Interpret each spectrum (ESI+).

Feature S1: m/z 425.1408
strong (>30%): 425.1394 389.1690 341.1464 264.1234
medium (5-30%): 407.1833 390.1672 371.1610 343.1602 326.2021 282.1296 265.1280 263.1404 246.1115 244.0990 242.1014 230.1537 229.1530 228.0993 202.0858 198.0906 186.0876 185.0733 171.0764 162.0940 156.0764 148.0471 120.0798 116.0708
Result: Small ions: 120.0798 C8H10N+, 116.0708 C5H10NO2+. Retention 175 s.

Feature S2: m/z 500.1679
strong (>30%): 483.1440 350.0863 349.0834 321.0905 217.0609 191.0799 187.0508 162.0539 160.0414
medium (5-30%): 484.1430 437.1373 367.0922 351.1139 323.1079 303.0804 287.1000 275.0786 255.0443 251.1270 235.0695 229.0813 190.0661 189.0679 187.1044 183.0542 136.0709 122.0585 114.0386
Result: Tentative formulas, best first: C21H30N3O9S+, score 0.49. Retention 188 s.

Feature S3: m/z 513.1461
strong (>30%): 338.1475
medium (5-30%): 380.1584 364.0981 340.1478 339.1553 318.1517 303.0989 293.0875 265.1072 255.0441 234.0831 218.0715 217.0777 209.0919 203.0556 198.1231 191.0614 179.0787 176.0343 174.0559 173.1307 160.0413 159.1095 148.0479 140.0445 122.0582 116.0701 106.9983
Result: Small ions: 140.0445 C5H6N3O2+, 116.0701 C5H10NO2+. Retention 174 s.

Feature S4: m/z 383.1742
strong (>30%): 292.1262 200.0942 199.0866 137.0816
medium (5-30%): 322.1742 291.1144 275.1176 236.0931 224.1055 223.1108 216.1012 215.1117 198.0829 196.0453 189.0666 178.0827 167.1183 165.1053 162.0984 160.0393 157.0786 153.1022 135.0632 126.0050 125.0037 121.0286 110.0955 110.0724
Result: Tentative composition C17H27N4O4S+. This scan alone may not settle the call. Retention 185 s.
Peak formulas, by exact mass: 110.0955: C7H12N+ | 121.0286: C7H5O2+ | 125.0037: C4H3N3S+• | 126.0050: C4H2N2O3+• | 137.0816: C6H9N4+ | 153.1022: C8H13N2O+ | 157.0786: C7H13N2S+ | 160.0393: C9H6NO2+ | 165.1053: C6H17N2OS+ | 167.1183: C9H15N2O+ | 199.0866: C12H11N2O+ | 200.0942: C12H12N2O+• | 216.1012: C13H14NO2+ | 291.1144: C15H19N2O2S+ (C2H8N2O2 lost) | 322.1742: C16H24N3O4+ (CH3NS lost)

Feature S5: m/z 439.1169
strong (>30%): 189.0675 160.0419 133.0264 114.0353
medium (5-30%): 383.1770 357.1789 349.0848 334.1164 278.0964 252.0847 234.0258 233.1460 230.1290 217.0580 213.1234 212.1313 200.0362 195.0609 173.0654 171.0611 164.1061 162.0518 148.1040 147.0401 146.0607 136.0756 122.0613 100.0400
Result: Small ions: 136.0756 C8H10NO+. Retention 191 s.

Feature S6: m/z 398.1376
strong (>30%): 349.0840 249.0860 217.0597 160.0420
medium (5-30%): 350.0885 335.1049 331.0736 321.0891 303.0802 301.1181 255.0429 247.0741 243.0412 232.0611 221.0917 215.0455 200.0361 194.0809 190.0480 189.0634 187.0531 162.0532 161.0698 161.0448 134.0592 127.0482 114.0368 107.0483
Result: Tentative composition C17H24N3O6S+. Retention 170 s.
Chance of each structure: COC(=O)C(NC(=O)C(N)c1ccc(O)cc1)C1NC(C(=O)O)C(C)(C)S1 as [M+H]+, p=0.30 | COC1(NC(=O)Cc2ccccc2O)C(=O)N2C(C(=O)O)C(C)(C)SC21 as [M+NH4]+, p=0.07 | COC1(NC(=O)Cc2cccc(O)c2)C(=O)N2C(C(=O)O)C(C)(C)SC21 as [M+NH4]+, p=0.03 | COC1(NC(=O)COc2ccccc2)C(=O)N2C(C(=O)O)C(C)(C)SC21 as [M+NH4]+, p=0.03 | other, p=0.57
Peak formulas, by exact mass: 107.0483: C7H7O+ | 114.0368: C5H8NS+ | 134.0592: C8H8NO+ | 160.0420: C6H10NO2S+ | 161.0698: C9H9N2O+ | 194.0809: C10H12NO3+ | 217.0597: C11H9N2O3+ | 221.0917: C11H13N2O3+ | 232.0611: C15H8N2O+• | 243.0412: C9H11N2O4S+ | 247.0741: C9H15N2O4S+ | 249.0860: C12H13N2O4+ | 255.0429: C10H11N2O4S+ | 301.1181: C16H17N2O4+ (CH7NO2S lost) | 303.0802: C15H15N2O3S+ (C2H9NO3 lost) | 321.0891: C15H17N2O4S+ (C2H7NO2 lost) | 331.0736: C16H15N2O4S+ (CH9NO2 lost) | 335.1049: C16H19N2O4S+ (CH5NO2 lost) | 349.0840: C16H17N2O5S+ (CH7NO lost)

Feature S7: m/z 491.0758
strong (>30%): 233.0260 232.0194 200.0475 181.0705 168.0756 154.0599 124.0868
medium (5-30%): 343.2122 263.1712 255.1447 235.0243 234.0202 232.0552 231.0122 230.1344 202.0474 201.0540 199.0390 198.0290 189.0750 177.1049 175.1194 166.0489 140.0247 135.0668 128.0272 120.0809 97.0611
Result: Small ions: 168.0756 C7H10N3O2+, 154.0599 C6H8N3O2+, 120.0809 C8H10N+. Retention 165 s.

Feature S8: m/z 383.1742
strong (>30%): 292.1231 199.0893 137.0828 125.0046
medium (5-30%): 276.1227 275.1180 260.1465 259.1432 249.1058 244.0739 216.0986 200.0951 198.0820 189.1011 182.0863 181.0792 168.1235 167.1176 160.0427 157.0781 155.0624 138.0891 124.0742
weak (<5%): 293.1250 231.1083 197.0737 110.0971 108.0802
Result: Likely formula C17H26N4O4S ([M+H]+, ion C17H27N4O4S+). Retention 180 s.
Peak formulas, by exact mass: 108.0802: C7H10N+ | 125.0046: C6H5OS+ | 137.0828: C8H11NO+• | 155.0624: C7H11N2S+ | 157.0781: C7H13N2S+ | 160.0427: C6H10NO2S+ | 167.1176: C9H15N2O+ | 181.0792: C9H13N2S+ | 189.1011: C11H13N2O+ | 197.0737: C9H13N2OS+ | 198.0820: C9H14N2OS+• | 199.0893: C9H15N2OS+ | 231.1083: C8H15N4O4+ | 244.0739: C9H14N3O3S+ | 249.1058: C13H17N2OS+ | 259.1432: C15H19N2O2+ | 292.1231: C15H20N2O2S+•

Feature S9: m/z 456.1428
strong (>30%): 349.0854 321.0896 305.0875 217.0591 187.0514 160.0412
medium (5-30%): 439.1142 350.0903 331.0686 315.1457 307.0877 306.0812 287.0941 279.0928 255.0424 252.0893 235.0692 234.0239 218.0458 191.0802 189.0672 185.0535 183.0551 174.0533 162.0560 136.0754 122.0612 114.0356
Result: Tentative composition C19H26N3O8S+. Retention 188 s.
Peak formulas, by exact mass: 136.0754: C8H10NO+ | 160.0412: C6H10NO2S+ | 183.0551: C11H7N2O+ | 191.0802: C10H11N2O2+ | 217.0591: C11H9N2O3+ | 234.0239: C7H8NO8+ | 235.0692: C11H11N2O4+ | 252.0893: C9H18NO5S+ | 255.0424: C10H11N2O4S+ | 279.0928: C17H15N2S+ | 287.0941: C13H19O5S+ | 306.0812: C18H14N2OS+• | 307.0877: C18H15N2OS+ | 315.1457: C18H21NO4+• | 321.0896: C15H17N2O4S+ | 331.0686: C16H13NO7+• | 349.0854: C16H17N2O5S+ | 439.1142: C19H23N2O8S+ (NH3 lost)

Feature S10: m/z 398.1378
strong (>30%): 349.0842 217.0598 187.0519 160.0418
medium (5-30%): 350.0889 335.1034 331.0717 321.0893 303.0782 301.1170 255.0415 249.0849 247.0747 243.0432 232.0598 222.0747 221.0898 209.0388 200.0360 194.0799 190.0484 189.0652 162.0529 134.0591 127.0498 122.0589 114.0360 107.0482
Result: Tentative composition C17H24N3O6S+. Retention 172 s.
Chance of each structure: COC(=O)C(NC(=O)C(N)c1ccc(O)cc1)C1NC(C(=O)O)C(C)(C)S1 as [M+H]+, p=0.30 | COC1(NC(=O)Cc2ccccc2O)C(=O)N2C(C(=O)O)C(C)(C)SC21 as [M+NH4]+, p=0.07 | COC1(NC(=O)Cc2cccc(O)c2)C(=O)N2C(C(=O)O)C(C)(C)SC21 as [M+NH4]+, p=0.03 | COC1(NC(=O)COc2ccccc2)C(=O)N2C(C(=O)O)C(C)(C)SC21 as [M+NH4]+, p=0.03 | other, p=0.57
Peak formulas, by exact mass: 107.0482: C7H7O+ | 114.0360: C5H8NS+ | 122.0589: C7H8NO+ | 127.0498: C5H7N2O2+ | 134.0591: C8H8NO+ | 160.0418: C6H10NO2S+ | 187.0519: C7H11N2O2S+ | 189.0652: C10H9N2O2+ | 190.0484: C10H8NO3+ | 194.0799: C10H12NO3+ | 217.0598: C11H9N2O3+ | 222.0747: C11H12NO4+ | 243.0432: C9H11N2O4S+ | 247.0747: C9H15N2O4S+ | 249.0849: C12H13N2O4+ | 255.0415: C10H11N2O4S+ | 301.1170: C16H17N2O4+ (CH7NO2S lost) | 303.0782: C15H15N2O3S+ (C2H9NO3 lost) | 321.0893: C15H17N2O4S+ (C2H7NO2 lost) | 331.0717: C16H15N2O4S+ (CH9NO2 lost) | 335.1034: C16H19N2O4S+ (CH5NO2 lost) | 349.0842: C16H17N2O5S+ (CH7NO lost)

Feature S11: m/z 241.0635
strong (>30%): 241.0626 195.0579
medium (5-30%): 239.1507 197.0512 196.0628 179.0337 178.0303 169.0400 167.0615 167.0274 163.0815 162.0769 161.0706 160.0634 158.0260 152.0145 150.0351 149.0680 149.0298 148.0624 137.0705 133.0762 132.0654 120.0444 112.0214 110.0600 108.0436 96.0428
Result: Neutral losses: CH2O2 to 195.0579, C5H7NO3 to 112.0214. Tentative formulas, best first: C10H13N2O3S+, score 0.91. If right, neutral C10H12N2O3S, [M+H]+. If C10H13N2O3S+: fragments: 195.0579 C9H11N2OS+, 167.0274 C7H7N2OS+, 161.0706 C9H9N2O+, 158.0260 C6H8NO2S+, 137.0705 C7H9N2O+, 133.0762 C8H9N2+, 132.0654 C5H10NO3+, 120.0444 C7H6NO+, 112.0214 C5H6NS+, 110.0600 C6H8NO+, 108.0436 C6H6NO+. Retention 162 s.

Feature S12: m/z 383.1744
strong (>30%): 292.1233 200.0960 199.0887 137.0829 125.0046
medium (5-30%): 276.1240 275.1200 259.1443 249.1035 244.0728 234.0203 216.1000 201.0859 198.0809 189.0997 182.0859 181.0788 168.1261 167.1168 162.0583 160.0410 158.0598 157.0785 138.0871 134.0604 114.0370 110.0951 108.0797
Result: Tentative composition C17H27N4O4S+. This scan alone may not settle the call. Retention 176 s.
Peak formulas, by exact mass: 108.0797: C7H10N+ | 110.0951: C7H12N+ | 114.0370: C5H8NS+ | 125.0046: C6H5OS+ | 134.0604: C8H8NO+ | 137.0829: C8H11NO+• | 157.0785: C7H13N2S+ | 158.0598: C10H8NO+ | 162.0583: C6H12NO2S+ | 167.1168: C9H15N2O+ | 181.0788: C9H13N2S+ | 199.0887: C9H15N2OS+ | 201.0859: C8H13N2O4+ | 244.0728: C9H14N3O3S+ | 249.1035: C13H17N2OS+ | 259.1443: C15H19N2O2+ | 275.1200: C15H19N2OS+ | 292.1233: C15H20N2O2S+•

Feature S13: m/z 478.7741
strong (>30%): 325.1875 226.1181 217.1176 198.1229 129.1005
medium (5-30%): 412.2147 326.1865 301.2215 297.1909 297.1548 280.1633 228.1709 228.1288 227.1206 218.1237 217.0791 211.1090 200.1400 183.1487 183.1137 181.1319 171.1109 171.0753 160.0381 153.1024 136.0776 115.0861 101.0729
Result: Small ions: 171.0753 C7H11N2O3+, 153.1024 C8H13N2O+, 115.0861 C5H11N2O+. Retention 175 s.

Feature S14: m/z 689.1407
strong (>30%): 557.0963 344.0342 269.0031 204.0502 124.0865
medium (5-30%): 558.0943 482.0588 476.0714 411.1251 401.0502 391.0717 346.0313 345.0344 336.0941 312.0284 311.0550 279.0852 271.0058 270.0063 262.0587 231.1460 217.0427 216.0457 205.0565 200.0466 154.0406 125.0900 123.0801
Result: Neutral losses: C5H8O4 to 557.0963. Small ions: 123.0801 C8H11O+. Retention 163 s.

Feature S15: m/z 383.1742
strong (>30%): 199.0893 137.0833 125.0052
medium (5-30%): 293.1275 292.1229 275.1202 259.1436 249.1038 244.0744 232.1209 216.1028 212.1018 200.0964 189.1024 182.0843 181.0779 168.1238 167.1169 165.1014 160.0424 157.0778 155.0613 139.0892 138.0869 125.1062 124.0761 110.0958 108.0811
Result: Likely formula C17H26N4O4S ([M+H]+, ion C17H27N4O4S+). Retention 182 s.
Peak formulas, by exact mass: 108.0811: C7H10N+ | 110.0958: C7H12N+ | 124.0761: C7H10NO+ | 125.0052: C6H5OS+ | 125.1062: C7H13N2+ | 137.0833: C8H11NO+• | 157.0778: C7H13N2S+ | 160.0424: C6H10NO2S+ | 165.1014: C9H13N2O+ | 167.1169: C9H15N2O+ | 181.0779: C9H13N2S+ | 182.0843: C6H16NO3S+ | 189.1024: C11H13N2O+ | 199.0893: C9H15N2OS+ | 212.1018: C9H14N3O3+ | 244.0744: C9H14N3O3S+ | 249.1038: C13H17N2OS+ | 259.1436: C15H19N2O2+ | 275.1202: C15H19N2OS+ | 292.1229: C15H20N2O2S+•

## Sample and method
Organisms in the study include: Homo sapiens, Rattus norvegicus
MS platform: maXis
Preparation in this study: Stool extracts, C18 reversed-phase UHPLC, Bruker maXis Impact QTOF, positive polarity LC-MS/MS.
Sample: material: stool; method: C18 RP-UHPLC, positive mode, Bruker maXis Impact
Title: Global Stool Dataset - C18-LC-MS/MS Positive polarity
